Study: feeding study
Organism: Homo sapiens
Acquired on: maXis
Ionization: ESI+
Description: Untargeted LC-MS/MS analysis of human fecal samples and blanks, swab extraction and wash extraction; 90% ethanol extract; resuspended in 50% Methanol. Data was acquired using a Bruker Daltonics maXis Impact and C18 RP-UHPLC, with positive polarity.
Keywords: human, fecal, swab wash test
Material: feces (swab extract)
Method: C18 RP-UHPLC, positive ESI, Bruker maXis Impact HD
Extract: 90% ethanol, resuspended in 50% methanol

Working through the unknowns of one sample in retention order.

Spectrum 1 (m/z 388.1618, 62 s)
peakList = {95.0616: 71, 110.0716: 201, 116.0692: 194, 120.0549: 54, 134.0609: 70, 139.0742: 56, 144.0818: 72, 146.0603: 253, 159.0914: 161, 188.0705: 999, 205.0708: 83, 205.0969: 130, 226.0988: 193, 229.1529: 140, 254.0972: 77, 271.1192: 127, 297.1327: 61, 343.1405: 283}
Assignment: Neutral losses: CH3NO to 343.1405. By mass alone: 159.0914 C10H11N2+, 120.0549 C6H6N3+. Formula: undetermined. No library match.

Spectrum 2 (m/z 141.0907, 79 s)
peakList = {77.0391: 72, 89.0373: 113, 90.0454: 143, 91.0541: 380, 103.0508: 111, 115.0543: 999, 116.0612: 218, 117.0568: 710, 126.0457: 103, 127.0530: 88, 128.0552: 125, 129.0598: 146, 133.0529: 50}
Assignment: Formula: undetermined. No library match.

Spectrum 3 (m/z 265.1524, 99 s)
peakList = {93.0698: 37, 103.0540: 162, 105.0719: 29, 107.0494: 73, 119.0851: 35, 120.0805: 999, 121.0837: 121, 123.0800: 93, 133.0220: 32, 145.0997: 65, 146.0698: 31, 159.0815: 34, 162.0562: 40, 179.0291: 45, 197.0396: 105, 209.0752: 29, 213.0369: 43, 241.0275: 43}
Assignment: Formula: undetermined. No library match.

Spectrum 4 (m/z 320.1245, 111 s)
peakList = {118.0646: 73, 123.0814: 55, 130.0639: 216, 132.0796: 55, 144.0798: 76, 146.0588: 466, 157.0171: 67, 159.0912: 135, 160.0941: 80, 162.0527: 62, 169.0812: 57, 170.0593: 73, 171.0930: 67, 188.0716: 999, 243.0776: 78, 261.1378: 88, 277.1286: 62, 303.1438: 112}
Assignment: By mass alone: 159.0912 C10H11N2+, 118.0646 C8H8N+. Formula: undetermined. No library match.

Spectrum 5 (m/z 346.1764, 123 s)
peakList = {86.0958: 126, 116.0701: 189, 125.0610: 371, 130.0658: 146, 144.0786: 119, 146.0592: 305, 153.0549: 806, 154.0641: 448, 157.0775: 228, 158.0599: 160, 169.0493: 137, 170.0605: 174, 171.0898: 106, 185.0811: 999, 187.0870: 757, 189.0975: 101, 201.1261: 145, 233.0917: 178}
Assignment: Formula candidates: C18H24N3O4+ (score 0.60, explains 80%). Top candidate: [M+H]+ of C18H23N3O4. Assuming C18H24N3O4+: assigned ions: 233.0917 C12H13N2O3+, 187.0870 C11H11N2O+, 185.0811 C9H13O4+, 170.0605 C11H8NO+, 169.0493 C8H9O4+, 158.0599 C10H8NO+, 154.0641 C11H8N+, 153.0549 C8H9O3+, 146.0592 C9H8NO+, 130.0658 C9H8N+, 116.0701 C5H10NO2+, 86.0958 C5H12N+. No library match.

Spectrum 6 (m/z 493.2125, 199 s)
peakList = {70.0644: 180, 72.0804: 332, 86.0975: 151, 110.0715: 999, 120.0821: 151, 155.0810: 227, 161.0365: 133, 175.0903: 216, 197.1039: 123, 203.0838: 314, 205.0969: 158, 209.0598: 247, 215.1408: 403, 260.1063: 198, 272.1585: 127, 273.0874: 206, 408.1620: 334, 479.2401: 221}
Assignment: By mass alone: 72.0804 C4H10N+, 70.0644 C4H8N+. Formula: undetermined. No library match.

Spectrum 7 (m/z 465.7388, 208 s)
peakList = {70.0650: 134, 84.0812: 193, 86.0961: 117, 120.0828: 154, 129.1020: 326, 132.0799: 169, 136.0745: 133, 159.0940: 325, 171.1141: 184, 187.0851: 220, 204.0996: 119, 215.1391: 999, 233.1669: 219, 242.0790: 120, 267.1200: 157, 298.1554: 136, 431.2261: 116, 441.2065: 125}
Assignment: By mass alone: 132.0799 C9H10N+, 86.0961 C5H12N+, 84.0812 C5H10N+, 70.0650 C4H8N+. Formula: undetermined. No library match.

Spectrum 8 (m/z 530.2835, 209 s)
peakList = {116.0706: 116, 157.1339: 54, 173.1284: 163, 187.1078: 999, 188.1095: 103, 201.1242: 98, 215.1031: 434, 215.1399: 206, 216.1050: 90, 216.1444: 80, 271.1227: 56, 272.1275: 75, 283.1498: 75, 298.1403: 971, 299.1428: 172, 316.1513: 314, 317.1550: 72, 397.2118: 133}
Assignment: By mass alone: 173.1284 C8H17N2O2+, 157.1339 C8H17N2O+, 116.0706 C5H10NO2+. Formula: undetermined. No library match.

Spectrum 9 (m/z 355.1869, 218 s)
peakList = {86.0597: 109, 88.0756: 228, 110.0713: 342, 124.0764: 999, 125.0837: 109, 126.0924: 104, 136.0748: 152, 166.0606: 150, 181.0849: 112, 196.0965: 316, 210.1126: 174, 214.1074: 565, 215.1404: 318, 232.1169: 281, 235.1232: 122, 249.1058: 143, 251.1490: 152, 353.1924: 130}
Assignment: By mass alone: 124.0764 C7H10NO+, 88.0756 C4H10NO+, 86.0597 C4H8NO+. Formula: undetermined. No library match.

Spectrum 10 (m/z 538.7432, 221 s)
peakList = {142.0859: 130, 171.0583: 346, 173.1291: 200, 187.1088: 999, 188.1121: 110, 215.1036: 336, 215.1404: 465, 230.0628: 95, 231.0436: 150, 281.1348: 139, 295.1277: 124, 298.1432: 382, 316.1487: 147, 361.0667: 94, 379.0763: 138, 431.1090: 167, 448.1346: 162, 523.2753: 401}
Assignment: Formula: undetermined. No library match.

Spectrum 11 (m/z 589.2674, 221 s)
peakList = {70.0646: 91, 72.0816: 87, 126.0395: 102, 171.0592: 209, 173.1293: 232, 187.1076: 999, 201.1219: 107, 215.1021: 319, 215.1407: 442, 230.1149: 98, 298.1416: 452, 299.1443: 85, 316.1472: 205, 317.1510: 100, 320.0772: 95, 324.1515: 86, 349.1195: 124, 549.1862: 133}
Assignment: By mass alone: 70.0646 C4H8N+. Formula: undetermined. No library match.

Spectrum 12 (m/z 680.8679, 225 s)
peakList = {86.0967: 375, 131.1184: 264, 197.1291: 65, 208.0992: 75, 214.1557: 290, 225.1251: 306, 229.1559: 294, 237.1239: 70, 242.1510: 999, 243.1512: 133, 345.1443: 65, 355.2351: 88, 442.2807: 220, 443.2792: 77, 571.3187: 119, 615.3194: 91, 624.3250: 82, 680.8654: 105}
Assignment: By mass alone: 131.1184 C6H15N2O+, 86.0967 C5H12N+. Formula: undetermined. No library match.

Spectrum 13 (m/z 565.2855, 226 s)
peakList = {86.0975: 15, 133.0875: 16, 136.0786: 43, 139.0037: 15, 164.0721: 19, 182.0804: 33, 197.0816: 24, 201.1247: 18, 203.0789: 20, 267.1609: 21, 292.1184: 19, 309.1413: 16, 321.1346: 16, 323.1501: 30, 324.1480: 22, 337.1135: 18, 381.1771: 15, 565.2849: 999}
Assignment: Formula: undetermined. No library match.

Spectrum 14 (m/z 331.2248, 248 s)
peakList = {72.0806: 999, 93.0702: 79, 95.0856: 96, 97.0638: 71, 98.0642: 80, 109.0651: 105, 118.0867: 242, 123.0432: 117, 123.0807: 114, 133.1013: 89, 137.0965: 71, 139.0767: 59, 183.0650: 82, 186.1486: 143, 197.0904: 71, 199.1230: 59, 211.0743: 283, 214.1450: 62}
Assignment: By mass alone: 137.0965 C9H13O+, 133.1013 C10H13+, 118.0867 C5H12NO2+, 109.0651 C7H9O+, 95.0856 C7H11+, 93.0702 C7H9+, 72.0806 C4H10N+. Formula: undetermined. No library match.

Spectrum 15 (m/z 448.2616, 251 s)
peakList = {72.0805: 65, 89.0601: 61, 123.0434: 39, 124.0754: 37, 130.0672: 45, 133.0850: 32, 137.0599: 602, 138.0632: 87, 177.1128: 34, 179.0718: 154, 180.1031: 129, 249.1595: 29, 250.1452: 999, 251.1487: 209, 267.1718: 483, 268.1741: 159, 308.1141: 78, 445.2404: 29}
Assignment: By mass alone: 89.0601 C4H9O2+, 72.0805 C4H10N+. Formula: undetermined. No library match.

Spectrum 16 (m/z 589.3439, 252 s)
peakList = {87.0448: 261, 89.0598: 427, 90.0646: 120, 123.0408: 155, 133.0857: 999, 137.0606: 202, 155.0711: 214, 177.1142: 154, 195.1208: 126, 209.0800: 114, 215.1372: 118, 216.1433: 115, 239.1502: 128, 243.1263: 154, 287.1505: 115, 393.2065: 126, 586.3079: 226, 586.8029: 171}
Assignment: By mass alone: 89.0598 C4H9O2+, 87.0448 C4H7O2+. Formula: undetermined. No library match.

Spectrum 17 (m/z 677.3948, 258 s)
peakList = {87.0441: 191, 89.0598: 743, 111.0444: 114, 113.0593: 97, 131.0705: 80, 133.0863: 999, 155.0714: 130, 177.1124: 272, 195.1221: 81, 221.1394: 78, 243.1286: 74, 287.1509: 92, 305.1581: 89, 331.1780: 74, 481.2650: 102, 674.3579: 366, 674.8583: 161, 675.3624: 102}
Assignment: By mass alone: 133.0863 C6H13O3+, 131.0705 C6H11O3+, 111.0444 C6H7O2+, 89.0598 C4H9O2+, 87.0441 C4H7O2+. Formula: undetermined. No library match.

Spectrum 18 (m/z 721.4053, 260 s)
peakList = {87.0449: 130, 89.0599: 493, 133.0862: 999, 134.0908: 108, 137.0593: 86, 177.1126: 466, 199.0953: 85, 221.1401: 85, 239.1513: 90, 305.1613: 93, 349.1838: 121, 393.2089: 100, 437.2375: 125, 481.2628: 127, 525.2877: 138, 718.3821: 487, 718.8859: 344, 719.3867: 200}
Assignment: By mass alone: 133.0862 C6H13O3+, 89.0599 C4H9O2+. Formula: undetermined. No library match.

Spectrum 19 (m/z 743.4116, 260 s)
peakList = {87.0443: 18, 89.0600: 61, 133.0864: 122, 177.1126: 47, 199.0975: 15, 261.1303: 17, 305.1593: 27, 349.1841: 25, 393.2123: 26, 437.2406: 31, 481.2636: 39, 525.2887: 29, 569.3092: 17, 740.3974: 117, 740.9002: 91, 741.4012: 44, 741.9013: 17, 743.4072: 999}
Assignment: By mass alone: 133.0864 C6H13O3+, 89.0600 C4H9O2+, 87.0443 C4H7O2+. Formula: undetermined. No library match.

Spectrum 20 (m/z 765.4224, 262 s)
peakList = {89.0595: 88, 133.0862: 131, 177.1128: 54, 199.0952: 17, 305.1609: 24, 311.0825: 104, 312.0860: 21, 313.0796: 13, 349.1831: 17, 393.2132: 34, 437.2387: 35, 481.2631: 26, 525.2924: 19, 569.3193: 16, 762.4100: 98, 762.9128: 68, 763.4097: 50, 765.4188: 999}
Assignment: By mass alone: 133.0862 C6H13O3+, 89.0595 C4H9O2+. Formula: undetermined. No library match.

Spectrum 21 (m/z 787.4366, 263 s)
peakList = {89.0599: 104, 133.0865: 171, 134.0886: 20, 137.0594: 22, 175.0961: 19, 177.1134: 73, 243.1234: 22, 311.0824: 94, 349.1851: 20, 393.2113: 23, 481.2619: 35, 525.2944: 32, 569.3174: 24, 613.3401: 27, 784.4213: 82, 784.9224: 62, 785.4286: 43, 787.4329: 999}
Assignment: By mass alone: 133.0865 C6H13O3+, 89.0599 C4H9O2+. Formula: undetermined. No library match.

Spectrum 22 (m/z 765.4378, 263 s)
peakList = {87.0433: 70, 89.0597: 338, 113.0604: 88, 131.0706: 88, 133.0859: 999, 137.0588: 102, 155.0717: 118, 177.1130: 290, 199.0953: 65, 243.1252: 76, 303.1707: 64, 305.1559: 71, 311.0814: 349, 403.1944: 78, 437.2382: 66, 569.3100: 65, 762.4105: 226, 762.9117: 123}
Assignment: By mass alone: 133.0859 C6H13O3+, 131.0706 C6H11O3+, 113.0604 C6H9O2+, 89.0597 C4H9O2+, 87.0433 C4H7O2+. Formula: undetermined. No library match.

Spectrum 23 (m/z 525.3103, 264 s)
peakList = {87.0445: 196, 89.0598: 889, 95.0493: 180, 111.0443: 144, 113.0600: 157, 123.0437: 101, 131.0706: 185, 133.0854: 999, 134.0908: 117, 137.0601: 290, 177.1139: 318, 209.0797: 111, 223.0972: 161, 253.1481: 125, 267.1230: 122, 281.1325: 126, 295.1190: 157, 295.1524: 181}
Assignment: By mass alone: 131.0706 C6H11O3+, 113.0600 C6H9O2+, 111.0443 C6H7O2+, 95.0493 C6H7O+, 89.0598 C4H9O2+, 87.0445 C4H7O2+. Formula: undetermined. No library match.

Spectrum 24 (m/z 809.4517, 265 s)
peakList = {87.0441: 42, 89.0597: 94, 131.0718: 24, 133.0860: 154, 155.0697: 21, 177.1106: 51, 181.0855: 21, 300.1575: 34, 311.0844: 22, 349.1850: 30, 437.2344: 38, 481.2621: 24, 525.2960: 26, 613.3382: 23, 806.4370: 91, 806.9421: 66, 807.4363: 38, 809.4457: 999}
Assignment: By mass alone: 133.0860 C6H13O3+, 89.0597 C4H9O2+, 87.0441 C4H7O2+. Formula: undetermined. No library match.

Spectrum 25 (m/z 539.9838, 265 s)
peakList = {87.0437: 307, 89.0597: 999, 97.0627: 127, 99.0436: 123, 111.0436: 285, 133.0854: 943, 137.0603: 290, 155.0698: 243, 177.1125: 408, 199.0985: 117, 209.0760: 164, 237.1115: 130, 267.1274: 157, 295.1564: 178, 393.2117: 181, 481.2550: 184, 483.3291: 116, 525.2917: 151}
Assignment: By mass alone: 89.0597 C4H9O2+, 87.0437 C4H7O2+. Formula: undetermined. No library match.
